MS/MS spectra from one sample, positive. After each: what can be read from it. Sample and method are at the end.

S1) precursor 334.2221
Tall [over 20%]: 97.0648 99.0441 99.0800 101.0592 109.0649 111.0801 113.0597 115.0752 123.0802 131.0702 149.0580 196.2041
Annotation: Ion C16H32NO6+, likely [M+NH4]+ of C16H28O6; structure open. The spectrum may be mixed. Retention 1652 s. Collision energy 30.
Fragment ions: 131.0702: C6H11O3+; 123.0802: C8H11O+; 115.0752: C6H11O2+; 113.0597: C6H9O2+; 111.0801: C7H11O+; 109.0649: C7H9O+; 101.0592: C5H9O2+; 99.0800: C6H11O+; 99.0441: C5H7O2+; 97.0648: C6H9O+

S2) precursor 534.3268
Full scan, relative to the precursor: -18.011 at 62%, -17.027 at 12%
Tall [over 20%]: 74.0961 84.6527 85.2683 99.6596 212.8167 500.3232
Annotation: Tentative composition C26H48NO10+. Some main peaks are unassigned, so the spectrum may be mixed. Retention 1653 s. Collision energy 30.

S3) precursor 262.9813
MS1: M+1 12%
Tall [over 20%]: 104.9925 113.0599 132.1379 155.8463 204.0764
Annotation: No formula scored well. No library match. Retention 1653 s. Collision energy 30.

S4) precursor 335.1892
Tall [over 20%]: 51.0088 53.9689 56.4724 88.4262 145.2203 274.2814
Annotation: Composition C15H28NO7+; not identified further. The selected precursor is its M+1 isotope peak. The spectrum may be mixed. Retention 1655 s. Collision energy 30.

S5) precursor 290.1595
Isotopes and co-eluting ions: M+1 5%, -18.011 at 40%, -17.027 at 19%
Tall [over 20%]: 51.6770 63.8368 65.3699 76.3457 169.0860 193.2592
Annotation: Composition C13H24NO6+; not identified further. A better scan would help confirm this. Some main peaks are unassigned, so the spectrum may be mixed. Retention 1655 s. Collision energy 30.

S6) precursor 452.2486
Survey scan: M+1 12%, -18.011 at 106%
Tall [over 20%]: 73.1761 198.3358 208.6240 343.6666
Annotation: Tentative composition C20H38NO10+. This ion alone may not settle the call. Some main peaks are unassigned, so the spectrum may be mixed. Retention 1656 s. Collision energy 30.

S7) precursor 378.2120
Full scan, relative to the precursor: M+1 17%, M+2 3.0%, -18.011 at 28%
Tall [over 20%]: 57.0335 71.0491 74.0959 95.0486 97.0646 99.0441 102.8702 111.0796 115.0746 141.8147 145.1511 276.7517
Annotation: Tentative composition C17H32NO8+. Retention 1657 s. Collision energy 30.
Ranked candidates for C17H28O8 [M+NH4]+: 0.14 C(OCC(COCC1CO1)(COCC1CO1)COCC1CO1)C1CO1; 0.03 CC(=O)CCC(=O)OCCCCOC(=O)CCC1(C)OCC(CO)O1; 0.83 none of these
Fragment ions: 115.0746: C6H11O2+; 111.0796: C7H11O+; 99.0441: C5H7O2+; 97.0646: C6H9O+; 95.0486: C6H7O+; 74.0959: C4H12N+; 71.0491: C4H7O+; 57.0335: C3H5O+

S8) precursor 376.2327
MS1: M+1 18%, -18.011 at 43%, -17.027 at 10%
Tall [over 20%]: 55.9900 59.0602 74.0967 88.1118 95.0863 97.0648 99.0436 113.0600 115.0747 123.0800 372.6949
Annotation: Tentative composition C18H34NO7+. Retention 1657 s. Collision energy 30.
Fragment ions: 123.0800: C8H11O+; 115.0747: C6H11O2+; 113.0600: C6H9O2+; 99.0436: C5H7O2+; 97.0648: C6H9O+; 95.0863: C7H11+; 88.1118: C5H14N+; 74.0967: C4H12N+

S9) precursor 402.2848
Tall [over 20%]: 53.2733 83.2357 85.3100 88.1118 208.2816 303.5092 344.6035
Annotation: Composition C21H40NO6+; not identified further. A better scan would help confirm this. Some main peaks are unassigned, so the spectrum may be mixed. The spectrum may be mixed. Retention 1657 s. Collision energy 30.

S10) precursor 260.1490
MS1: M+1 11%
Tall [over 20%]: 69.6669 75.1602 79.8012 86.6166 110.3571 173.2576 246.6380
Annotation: Tentative composition C12H22NO5+. A better scan would help confirm this. Some main peaks are unassigned, so the spectrum may be mixed. Retention 1658 s. Collision energy 30.

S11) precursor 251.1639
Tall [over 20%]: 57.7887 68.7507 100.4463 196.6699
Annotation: Tentative composition C15H23O3+. A better scan would help confirm this. Some main peaks are unassigned, so the spectrum may be mixed. Retention 1659 s. Collision energy 30.

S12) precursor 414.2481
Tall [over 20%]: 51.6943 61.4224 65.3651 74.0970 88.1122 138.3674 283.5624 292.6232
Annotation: Tentative composition C21H36NO7+. This ion alone may not settle the call. Some main peaks are unassigned, so the spectrum may be mixed. The spectrum may be mixed. Retention 1661 s. Collision energy 30.

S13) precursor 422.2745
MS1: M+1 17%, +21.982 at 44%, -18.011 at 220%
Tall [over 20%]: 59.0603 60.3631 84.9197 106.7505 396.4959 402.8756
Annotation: Tentative composition C20H40NO8+. This ion alone may not settle the call. Some main peaks are unassigned, so the spectrum may be mixed. Retention 1665 s. Collision energy 30.

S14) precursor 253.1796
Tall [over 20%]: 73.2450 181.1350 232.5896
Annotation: Tentative composition C15H25O3+. A better scan would help confirm this. Some main peaks are unassigned, so the spectrum may be mixed. The spectrum may be mixed. Retention 1665 s. Collision energy 30.

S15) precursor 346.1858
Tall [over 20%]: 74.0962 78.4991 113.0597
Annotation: Tentative composition C16H28NO7+. A better scan would help confirm this. The spectrum may be mixed. Retention 1665 s. Collision energy 30.
Fragment ions: 113.0597: C6H9O2+; 74.0962: C4H12N+

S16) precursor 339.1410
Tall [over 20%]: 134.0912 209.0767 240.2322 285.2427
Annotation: Composition C15H24NaO7+; not identified further. This ion alone may not settle the call. Some main peaks are unassigned, so the spectrum may be mixed. The spectrum may be mixed. Retention 1665 s. Collision energy 30.

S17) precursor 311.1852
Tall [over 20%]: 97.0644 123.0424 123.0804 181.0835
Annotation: Tentative composition C17H27O5+. The spectrum may be mixed. Retention 1665 s. Collision energy 30.

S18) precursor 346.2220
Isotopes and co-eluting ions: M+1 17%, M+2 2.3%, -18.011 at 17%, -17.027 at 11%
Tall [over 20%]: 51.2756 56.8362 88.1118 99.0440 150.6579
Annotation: Tentative composition C17H32NO6+. A better scan would help confirm this. Retention 1666 s. Collision energy 30.
Fragment ions: 99.0440: C5H7O2+; 88.1118: C5H14N+

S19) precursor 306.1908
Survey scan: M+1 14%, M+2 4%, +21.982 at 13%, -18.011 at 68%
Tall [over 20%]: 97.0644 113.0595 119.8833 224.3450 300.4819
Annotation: Tentative composition C14H28NO6+. Some main peaks are unassigned, so the spectrum may be mixed. Retention 1666 s. Collision energy 30.

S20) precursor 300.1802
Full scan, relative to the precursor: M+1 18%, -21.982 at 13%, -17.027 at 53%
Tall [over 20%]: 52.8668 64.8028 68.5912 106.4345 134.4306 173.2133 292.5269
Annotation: Tentative composition C15H26NO5+. A better scan would help confirm this. Some main peaks are unassigned, so the spectrum may be mixed. Retention 1666 s. Collision energy 30.

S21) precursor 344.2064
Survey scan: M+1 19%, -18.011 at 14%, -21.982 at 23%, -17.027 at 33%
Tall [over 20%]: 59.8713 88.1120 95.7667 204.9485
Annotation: Tentative composition C17H30NO6+. A better scan would help confirm this. Some main peaks are unassigned, so the spectrum may be mixed. Retention 1666 s. Collision energy 30.

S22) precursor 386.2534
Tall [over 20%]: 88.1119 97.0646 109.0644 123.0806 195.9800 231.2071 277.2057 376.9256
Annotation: Tentative composition C20H36NO6+. A better scan would help confirm this. The spectrum may be mixed. Retention 1666 s. Collision energy 30.
Fragment ions: 123.0806: C8H11O+; 109.0644: C7H9O+; 97.0646: C6H9O+

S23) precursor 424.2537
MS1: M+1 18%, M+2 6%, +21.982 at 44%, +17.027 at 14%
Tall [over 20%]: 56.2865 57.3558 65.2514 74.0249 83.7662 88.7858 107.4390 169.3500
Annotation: Tentative composition C19H38NO9+. This ion alone may not settle the call. Some main peaks are unassigned, so the spectrum may be mixed. Retention 1666 s. Collision energy 30.

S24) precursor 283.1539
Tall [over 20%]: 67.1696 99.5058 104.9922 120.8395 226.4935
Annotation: Tentative composition C15H23O5+. This ion alone may not settle the call. Some main peaks are unassigned, so the spectrum may be mixed. The spectrum may be mixed. Retention 1666 s. Collision energy 30.

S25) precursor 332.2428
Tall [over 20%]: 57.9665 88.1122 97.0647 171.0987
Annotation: Composition C17H34NO5+; not identified further. A better scan would help confirm this. The spectrum may be mixed. Retention 1666 s. Collision energy 30.
Fragment ions: 97.0647: C6H9O+; 88.1122: C5H14N+

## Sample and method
Species: Caenorhabditis elegans
Acquired on: Thermo Orbitrap ID-X Tribrid
Run details: medium: NGM plates with OP50, 51 mM NaCl; time: day 1 adult; genotype: wild type; method: positive mode lipidomics, C18; material: whole worms (day 1 adults); chromatography: Reversed phase; Thermo Accucore Vanquish C18+ UHPLC (100 x 2.1mm, 1.5um)
Dataset: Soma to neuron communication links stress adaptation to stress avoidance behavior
